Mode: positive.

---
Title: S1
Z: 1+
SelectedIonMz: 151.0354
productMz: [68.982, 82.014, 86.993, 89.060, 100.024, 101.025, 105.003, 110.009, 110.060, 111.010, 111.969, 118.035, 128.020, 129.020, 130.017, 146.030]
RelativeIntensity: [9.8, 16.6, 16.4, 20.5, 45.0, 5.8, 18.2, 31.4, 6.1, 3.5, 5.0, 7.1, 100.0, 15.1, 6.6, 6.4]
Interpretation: Reads as magnesium adduct ion (MgC5H7N2O2+). Eluted at 176 s.

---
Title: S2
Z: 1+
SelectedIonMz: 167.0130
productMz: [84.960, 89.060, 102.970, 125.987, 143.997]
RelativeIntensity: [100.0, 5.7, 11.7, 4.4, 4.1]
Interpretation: Reads as inorganic or metal-containing ion. Eluted at 176 s.

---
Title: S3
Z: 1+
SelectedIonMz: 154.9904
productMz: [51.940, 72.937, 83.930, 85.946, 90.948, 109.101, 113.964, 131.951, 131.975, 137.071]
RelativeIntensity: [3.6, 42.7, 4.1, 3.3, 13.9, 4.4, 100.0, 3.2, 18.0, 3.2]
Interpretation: Reads as inorganic or metal-containing ion. Eluted at 177 s.

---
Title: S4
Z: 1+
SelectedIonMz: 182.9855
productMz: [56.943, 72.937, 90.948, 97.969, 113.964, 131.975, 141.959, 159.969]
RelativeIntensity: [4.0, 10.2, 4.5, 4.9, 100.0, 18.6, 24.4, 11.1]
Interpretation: Reads as inorganic or metal-containing ion. Eluted at 177 s.

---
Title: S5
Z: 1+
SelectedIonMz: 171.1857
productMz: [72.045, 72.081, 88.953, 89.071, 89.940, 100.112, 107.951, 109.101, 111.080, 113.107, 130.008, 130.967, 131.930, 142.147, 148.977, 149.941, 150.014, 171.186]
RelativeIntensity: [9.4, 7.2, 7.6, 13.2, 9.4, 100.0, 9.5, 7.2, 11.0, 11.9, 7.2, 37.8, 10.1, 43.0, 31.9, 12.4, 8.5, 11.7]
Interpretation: Ion C10H23N2+, likely [M+H]+ of C10H22N2; structure open. Eluted at 177 s.
Candidates for C10H22N2 [M+H]+, with the chance of each: N,N,N',N'-tetraethylethene-1,2-diamine, CCN(C=CN(CC)CC)CC (17%); not listed (83%)

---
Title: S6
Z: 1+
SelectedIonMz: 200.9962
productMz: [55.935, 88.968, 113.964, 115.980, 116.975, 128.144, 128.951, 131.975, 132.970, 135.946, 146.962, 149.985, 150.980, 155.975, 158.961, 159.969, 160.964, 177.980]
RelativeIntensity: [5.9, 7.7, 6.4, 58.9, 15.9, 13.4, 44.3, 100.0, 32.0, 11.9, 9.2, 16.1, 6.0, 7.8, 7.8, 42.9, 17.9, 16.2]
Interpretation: Reads as inorganic or metal-containing ion. Eluted at 179 s.

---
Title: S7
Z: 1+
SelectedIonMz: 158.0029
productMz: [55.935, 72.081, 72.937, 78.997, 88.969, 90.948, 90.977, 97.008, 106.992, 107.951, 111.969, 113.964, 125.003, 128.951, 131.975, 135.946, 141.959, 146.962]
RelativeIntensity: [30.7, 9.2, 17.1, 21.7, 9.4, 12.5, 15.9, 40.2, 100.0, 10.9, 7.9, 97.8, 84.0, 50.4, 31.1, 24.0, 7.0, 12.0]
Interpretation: No confident formula. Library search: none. Eluted at 182 s.

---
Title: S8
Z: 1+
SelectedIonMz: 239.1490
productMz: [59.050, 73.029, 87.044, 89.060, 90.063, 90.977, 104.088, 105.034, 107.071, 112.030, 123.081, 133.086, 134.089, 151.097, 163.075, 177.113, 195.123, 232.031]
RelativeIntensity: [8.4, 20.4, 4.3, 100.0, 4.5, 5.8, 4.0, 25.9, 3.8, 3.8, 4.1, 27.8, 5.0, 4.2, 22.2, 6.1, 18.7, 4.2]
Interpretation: [M+H]+ of C10H22O6; best candidate, uncertain: pentaethylene glycol, OCCOCCOCCOCCOCCO. Eluted at 183 s.
Candidates for C10H22O6 [M+H]+, with the chance of each: pentaethylene glycol, OCCOCCOCCOCCOCCO (55%); not listed (45%)

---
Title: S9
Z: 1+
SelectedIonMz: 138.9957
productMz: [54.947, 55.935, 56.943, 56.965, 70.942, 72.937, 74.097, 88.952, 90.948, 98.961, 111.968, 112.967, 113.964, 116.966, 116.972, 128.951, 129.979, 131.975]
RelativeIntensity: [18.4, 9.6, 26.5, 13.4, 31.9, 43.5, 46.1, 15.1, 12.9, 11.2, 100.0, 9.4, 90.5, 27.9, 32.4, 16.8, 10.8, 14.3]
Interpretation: Reads as inorganic or metal-containing ion. Eluted at 183 s.

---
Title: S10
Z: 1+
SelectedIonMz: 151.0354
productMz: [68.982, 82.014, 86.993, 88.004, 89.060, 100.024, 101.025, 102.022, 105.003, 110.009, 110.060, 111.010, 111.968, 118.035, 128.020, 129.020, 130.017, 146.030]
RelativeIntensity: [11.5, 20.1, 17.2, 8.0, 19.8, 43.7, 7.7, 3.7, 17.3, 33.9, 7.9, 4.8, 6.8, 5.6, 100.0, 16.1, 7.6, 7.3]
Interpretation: Reads as magnesium adduct ion (MgC5H7N2O2+). Eluted at 186 s.

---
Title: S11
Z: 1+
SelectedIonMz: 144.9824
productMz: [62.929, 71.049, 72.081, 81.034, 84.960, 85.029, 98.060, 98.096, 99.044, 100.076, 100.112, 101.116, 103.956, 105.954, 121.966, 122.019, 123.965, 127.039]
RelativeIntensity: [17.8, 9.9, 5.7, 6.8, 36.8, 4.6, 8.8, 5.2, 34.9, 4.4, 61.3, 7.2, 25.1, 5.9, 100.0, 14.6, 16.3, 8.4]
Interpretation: Reads as inorganic or metal-containing ion. This scan alone may not settle the call. Eluted at 187 s.

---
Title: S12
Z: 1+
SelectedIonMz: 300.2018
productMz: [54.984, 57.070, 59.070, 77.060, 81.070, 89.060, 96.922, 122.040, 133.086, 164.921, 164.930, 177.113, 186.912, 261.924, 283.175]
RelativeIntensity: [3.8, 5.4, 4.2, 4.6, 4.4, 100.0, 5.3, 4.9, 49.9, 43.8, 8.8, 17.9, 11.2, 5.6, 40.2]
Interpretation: Neutral losses: NH3 to 283.175. [M+NH4]+ of C12H26O7; best candidate, uncertain: Hexaethylene glycol, OCCOCCOCCOCCOCCOCCO. Eluted at 187 s.
Candidates for C12H26O7 [M+NH4]+, with the chance of each: Hexaethylene glycol, OCCOCCOCCOCCOCCOCCO (67%); not listed (33%)

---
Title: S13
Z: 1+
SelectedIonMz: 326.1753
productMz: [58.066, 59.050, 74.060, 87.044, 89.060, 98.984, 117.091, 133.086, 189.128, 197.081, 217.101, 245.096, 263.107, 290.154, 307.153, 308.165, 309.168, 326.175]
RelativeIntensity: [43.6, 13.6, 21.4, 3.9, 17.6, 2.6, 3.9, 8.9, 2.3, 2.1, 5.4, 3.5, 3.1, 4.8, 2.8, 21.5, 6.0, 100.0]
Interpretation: Neutral losses: H2O to 308.165, 2 H2O to 290.154. Ion C20H24NO3+, likely [M+H]+ of C20H23NO3; structure open. Eluted at 188 s.

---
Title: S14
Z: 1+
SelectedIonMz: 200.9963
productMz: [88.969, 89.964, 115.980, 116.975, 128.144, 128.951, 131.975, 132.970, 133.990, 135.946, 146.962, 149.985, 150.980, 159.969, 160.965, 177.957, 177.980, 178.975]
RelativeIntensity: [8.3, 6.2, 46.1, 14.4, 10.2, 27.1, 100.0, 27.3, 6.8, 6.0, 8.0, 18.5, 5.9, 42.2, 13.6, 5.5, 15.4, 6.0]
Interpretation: Reads as inorganic or metal-containing ion. Eluted at 190 s.

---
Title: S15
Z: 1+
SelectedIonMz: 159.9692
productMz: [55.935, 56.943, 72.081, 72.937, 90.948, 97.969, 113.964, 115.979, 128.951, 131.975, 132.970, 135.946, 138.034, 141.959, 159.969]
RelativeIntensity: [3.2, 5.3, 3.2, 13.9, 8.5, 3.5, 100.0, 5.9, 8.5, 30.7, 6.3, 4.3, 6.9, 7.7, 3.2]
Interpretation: Reads as inorganic or metal-containing ion. Eluted at 191 s.

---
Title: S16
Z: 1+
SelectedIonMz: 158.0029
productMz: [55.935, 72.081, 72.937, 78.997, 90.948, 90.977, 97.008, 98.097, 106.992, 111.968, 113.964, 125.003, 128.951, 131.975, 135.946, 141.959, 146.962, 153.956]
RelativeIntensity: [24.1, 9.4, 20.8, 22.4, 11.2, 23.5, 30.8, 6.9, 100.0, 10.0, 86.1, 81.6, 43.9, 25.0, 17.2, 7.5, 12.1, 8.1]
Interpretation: Reads as inorganic or metal-containing ion. This scan alone may not settle the call. Eluted at 194 s.

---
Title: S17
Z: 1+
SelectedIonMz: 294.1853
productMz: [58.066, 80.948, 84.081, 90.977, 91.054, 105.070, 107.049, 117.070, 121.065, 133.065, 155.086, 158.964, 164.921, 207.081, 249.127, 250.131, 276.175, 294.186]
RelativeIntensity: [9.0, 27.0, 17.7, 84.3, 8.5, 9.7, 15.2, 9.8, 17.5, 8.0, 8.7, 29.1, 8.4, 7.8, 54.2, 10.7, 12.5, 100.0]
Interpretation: Neutral losses: H2O to 276.175, C2H7N to 249.127. Ion C20H24NO+, likely [M+H]+ of C20H23NO; structure open. Eluted at 194 s.
Candidates for C20H23NO [M+H]+, with the chance of each: CN(C)CCC=C1c2ccccc2CCc2cc(O)ccc21 (9%); CN(C)CCC=C1c2ccccc2CCc2ccc(O)cc21 (8%); not listed (83%)

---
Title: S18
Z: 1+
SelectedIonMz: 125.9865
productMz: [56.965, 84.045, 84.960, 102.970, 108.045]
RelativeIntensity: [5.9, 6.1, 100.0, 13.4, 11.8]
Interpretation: Reads as calcium adduct ion (CaC3H4NO2+). Eluted at 194 s.

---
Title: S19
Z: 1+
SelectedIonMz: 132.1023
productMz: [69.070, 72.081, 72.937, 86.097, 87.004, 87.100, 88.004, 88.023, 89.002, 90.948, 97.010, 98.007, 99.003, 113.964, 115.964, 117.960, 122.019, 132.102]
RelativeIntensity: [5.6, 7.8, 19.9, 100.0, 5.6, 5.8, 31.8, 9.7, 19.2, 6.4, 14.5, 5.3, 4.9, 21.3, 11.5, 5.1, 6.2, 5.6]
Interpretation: Neutral losses: CH2O2 to 86.097. Ion C6H14NO2+, likely [M+H]+ of C6H13NO2; structure open. Some main peaks are unassigned, so the spectrum may be mixed. Eluted at 196 s.

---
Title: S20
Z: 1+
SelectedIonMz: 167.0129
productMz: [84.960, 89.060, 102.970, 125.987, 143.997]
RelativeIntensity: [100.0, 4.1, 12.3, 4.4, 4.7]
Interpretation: Reads as inorganic or metal-containing ion. Eluted at 198 s.

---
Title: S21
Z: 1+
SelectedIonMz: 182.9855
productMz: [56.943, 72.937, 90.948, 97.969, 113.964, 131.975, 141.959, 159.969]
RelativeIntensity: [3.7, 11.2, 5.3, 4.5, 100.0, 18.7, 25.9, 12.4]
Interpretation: Reads as inorganic or metal-containing ion. Eluted at 199 s.

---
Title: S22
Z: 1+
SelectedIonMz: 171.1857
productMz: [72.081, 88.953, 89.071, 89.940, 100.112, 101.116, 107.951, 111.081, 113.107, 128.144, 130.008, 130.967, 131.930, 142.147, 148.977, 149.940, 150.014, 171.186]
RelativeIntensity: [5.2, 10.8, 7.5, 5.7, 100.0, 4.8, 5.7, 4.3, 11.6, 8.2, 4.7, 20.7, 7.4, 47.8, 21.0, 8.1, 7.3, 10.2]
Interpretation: Ion C10H23N2+, likely [M+H]+ of C10H22N2; structure open. Eluted at 199 s.
Candidates for C10H22N2 [M+H]+, with the chance of each: N,N,N',N'-tetraethylethene-1,2-diamine, CCN(C=CN(CC)CC)CC (17%); not listed (83%)

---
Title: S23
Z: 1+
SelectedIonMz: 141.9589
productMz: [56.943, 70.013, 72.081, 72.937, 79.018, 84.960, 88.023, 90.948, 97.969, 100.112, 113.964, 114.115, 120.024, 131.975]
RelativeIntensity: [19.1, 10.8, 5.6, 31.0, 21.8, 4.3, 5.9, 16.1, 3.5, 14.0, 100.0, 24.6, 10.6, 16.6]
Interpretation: Reads as inorganic or metal-containing ion. Eluted at 200 s.

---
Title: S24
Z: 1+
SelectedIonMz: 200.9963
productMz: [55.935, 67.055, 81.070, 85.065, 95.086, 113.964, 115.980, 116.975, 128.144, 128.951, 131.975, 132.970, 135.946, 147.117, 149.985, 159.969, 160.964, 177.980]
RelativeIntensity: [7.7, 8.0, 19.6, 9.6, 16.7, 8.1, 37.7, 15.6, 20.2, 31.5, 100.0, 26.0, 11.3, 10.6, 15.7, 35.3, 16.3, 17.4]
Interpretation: Reads as inorganic or metal-containing ion. Eluted at 201 s.

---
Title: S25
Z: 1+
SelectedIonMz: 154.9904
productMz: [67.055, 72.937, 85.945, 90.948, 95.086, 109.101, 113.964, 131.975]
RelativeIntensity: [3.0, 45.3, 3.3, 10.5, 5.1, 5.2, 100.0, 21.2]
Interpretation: Reads as inorganic or metal-containing ion. Eluted at 203 s.

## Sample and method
Acquired on: Q Exactive
Study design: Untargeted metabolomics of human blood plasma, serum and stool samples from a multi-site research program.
Sample metadata: run type: standard
Study: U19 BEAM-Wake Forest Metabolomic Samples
Keywords: Serum, Plasma, Fecal
